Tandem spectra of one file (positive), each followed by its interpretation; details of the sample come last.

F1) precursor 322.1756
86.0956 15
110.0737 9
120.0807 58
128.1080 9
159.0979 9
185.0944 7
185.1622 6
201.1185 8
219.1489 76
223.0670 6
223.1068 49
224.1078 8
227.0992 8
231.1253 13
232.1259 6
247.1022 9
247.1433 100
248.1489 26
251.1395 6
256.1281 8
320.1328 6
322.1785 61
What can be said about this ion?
Tentative composition C16H24N3O4+. Observed at 1.7 min.
Possible structures for C16H23N3O4 [M+H]+ (probability): Val-Phe-Gly, CC(C)C(N)C(=O)NC(Cc1ccccc1)C(=O)NCC(=O)O, p=0.21 | Phe-Val-Gly, CC(C)C(NC(=O)C(N)Cc1ccccc1)C(=O)NCC(=O)O, p=0.12 | CCCC(N)C(=O)NC(Cc1ccccc1)C(=O)NCC(=O)O (in silico), p=0.05 | none of these, p=0.62
Fragment ions: 86.0956 = C5H12N+ | 120.0807 = C8H10N+ | 128.1080 = C7H14NO+ loss of C9H10N2O3 | 219.1489 = C13H19N2O+ loss of C3H5NO3 | 223.1068 = C11H15N2O3+ loss of C5H9NO | 247.1433 = C14H19N2O2+ loss of C2H5NO2 | 251.1395 = C13H19N2O3+ loss of C3H5NO | 256.1281 = C11H18N3O4+ loss of C5H6 | 322.1785 = C16H24N3O4+ precursor

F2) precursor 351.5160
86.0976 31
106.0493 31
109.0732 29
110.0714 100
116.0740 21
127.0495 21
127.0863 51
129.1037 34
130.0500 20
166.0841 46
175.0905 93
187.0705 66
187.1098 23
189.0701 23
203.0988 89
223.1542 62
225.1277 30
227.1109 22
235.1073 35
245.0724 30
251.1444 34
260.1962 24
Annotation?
Small ions: 129.1037 C6H13N2O+, 106.0493 C3H8NO3+, 86.0976 C5H12N+. Commonly read as 86.0976 (leucine or isoleucine immonium), though other structures fit. Observed at 1.8 min.

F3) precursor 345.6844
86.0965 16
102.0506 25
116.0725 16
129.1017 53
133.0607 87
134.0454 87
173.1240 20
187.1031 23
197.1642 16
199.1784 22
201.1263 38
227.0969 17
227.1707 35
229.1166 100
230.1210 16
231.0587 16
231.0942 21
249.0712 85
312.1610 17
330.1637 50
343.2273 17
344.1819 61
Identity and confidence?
Small ions: 86.0965 C5H12N+. Commonly read as 86.0965 (leucine or isoleucine immonium), though other structures fit. Observed at 1.8 min.

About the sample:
Source: Staphylococcus epidermidis
MS platform: maXis
Preparation in this study: Cultures in Tryptic Soy Broth, freeze-thawed to lyse cells, supernatant cleaned with Phree phospholipid removal plate using methanol, dried, resuspended in methanol with internal standard; LC-MS/MS on maXis qTOF.
Run details: setting: healthy human skin isolate; material: bacterial culture supernatant extract; medium: Tryptic Soy Broth; extract: methanol
Dataset: Staphylococcus healthy skin isolates
Repository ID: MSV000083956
